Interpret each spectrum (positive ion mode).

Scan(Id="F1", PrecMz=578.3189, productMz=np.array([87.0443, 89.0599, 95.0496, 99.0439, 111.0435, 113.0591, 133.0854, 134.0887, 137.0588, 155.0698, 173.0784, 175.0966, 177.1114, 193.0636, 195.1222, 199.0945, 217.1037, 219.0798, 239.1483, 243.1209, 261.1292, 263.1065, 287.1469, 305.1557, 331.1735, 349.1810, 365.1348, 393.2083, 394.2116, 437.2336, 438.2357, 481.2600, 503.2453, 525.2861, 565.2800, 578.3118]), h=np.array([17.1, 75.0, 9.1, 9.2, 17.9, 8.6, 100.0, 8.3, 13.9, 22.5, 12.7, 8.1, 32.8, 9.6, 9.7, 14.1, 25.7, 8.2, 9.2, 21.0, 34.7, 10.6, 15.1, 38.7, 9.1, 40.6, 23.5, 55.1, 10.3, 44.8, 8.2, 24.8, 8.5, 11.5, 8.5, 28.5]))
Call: By mass alone: 89.0599 C4H9O2+, 87.0443 C4H7O2+. Often a marker: 89.0599 (polyethylene glycol unit); isomers are possible. Tentative formulas, best first: C31H49NO7P+ (score 0.13, explains 100%). Retention 224 s.

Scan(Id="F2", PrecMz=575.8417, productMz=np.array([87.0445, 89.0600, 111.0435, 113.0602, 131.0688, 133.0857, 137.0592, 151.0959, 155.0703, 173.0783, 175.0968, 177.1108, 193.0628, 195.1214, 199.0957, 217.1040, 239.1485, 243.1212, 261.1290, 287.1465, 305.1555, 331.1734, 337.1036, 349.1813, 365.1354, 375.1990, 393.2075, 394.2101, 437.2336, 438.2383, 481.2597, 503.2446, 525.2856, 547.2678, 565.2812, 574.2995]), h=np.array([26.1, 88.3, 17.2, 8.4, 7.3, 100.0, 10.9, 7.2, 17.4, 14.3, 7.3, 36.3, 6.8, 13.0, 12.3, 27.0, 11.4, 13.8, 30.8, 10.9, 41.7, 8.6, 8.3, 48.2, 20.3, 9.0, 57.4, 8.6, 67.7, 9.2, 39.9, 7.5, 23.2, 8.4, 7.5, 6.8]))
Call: By mass alone: 89.0600 C4H9O2+, 87.0445 C4H7O2+. Often a marker: 89.0600 (polyethylene glycol unit); isomers are possible. Retention 226 s.

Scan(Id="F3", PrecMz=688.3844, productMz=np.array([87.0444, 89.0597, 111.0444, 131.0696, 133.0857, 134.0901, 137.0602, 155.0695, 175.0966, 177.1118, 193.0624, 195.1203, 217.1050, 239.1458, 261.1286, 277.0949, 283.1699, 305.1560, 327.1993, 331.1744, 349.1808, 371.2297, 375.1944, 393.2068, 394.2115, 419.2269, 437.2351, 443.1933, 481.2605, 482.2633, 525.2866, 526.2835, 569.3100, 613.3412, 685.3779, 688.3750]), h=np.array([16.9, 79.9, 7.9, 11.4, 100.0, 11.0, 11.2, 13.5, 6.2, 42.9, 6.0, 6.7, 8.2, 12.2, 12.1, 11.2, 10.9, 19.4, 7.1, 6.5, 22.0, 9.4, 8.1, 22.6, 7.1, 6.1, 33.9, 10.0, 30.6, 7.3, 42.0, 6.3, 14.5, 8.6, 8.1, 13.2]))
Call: By mass alone: 89.0597 C4H9O2+, 87.0444 C4H7O2+. Often a marker: 89.0597 (polyethylene glycol unit); isomers are possible. Tentative formulas, best first: C34H58NO13+ (score 0.23, explains 97%). Retention 237 s.

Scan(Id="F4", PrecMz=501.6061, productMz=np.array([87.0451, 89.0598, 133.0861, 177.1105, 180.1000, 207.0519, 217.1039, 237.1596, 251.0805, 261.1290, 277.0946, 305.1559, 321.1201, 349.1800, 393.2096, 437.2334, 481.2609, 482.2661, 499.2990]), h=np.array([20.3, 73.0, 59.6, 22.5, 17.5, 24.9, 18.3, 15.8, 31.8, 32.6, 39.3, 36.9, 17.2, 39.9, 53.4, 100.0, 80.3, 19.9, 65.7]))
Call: By mass alone: 89.0598 C4H9O2+, 87.0451 C4H7O2+. Often a marker: 89.0598 (polyethylene glycol unit); isomers are possible. Retention 240 s.

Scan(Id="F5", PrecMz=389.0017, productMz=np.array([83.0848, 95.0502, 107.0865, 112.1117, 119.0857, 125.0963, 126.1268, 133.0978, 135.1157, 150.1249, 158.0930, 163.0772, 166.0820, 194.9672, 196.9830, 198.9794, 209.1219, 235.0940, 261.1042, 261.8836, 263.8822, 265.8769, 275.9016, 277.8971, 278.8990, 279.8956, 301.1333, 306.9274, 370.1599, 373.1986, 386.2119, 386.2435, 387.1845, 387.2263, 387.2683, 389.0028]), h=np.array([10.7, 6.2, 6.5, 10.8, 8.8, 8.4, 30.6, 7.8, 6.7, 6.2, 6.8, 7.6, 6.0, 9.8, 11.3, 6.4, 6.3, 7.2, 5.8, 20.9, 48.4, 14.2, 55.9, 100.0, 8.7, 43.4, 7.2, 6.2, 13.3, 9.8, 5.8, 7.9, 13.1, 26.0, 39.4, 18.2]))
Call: By mass alone: 126.1268 C8H16N+, 112.1117 C7H14N+, 107.0865 C8H11+, 83.0848 C6H11+. Retention 258 s.

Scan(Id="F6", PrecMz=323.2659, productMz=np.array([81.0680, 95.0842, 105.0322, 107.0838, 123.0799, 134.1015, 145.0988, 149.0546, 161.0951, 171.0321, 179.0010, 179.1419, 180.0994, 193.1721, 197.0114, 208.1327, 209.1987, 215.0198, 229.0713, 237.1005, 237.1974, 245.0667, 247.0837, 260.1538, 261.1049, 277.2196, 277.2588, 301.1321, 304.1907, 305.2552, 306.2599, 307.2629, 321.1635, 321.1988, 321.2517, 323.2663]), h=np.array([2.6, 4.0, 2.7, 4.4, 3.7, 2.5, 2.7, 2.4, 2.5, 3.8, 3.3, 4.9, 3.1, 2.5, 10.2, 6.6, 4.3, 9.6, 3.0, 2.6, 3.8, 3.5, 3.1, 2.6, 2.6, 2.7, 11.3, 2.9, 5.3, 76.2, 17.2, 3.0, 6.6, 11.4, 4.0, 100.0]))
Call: Composition C19H35N2O2+; not identified further. A better scan would help confirm this. Retention 307 s.
Assigned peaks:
95.0842 C7H11+
107.0838 C8H11+
123.0799 C8H11O+
179.1419 C12H19O+
180.0994 C10H14NO2+
208.1327 C12H18NO2+
209.1987 C13H25N2+
237.1974 C14H25N2O+
305.2552 C19H33N2O+
323.2663 precursor

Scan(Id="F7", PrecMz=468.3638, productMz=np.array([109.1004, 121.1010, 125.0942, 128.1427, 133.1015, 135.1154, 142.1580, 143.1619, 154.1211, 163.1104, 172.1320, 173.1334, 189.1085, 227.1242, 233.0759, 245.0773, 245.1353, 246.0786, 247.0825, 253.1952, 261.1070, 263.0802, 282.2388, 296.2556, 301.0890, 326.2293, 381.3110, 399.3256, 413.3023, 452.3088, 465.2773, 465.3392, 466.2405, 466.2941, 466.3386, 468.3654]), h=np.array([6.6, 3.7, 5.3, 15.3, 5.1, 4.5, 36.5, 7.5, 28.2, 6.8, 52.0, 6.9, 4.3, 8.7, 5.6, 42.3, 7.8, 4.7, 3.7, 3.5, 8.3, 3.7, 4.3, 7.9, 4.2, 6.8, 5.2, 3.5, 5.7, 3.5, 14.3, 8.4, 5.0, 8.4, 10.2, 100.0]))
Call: By mass alone: 142.1580 C9H20N+, 128.1427 C8H18N+. Retention 312 s.

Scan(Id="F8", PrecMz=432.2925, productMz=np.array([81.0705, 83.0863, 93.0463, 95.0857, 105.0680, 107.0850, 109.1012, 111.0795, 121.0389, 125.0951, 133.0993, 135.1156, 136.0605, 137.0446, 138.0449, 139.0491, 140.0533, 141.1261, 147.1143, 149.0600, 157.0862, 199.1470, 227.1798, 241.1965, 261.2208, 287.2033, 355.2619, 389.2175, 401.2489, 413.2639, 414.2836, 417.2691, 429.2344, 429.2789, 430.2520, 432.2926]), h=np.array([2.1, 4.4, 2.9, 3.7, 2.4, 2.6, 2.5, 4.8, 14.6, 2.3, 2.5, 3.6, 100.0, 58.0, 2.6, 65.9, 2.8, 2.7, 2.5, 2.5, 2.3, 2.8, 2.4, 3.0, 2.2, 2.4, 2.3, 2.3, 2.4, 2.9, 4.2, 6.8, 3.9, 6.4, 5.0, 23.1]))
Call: No annotation. Retention 324 s.

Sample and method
Source: Homo sapiens
Acquired on: impact
Preparation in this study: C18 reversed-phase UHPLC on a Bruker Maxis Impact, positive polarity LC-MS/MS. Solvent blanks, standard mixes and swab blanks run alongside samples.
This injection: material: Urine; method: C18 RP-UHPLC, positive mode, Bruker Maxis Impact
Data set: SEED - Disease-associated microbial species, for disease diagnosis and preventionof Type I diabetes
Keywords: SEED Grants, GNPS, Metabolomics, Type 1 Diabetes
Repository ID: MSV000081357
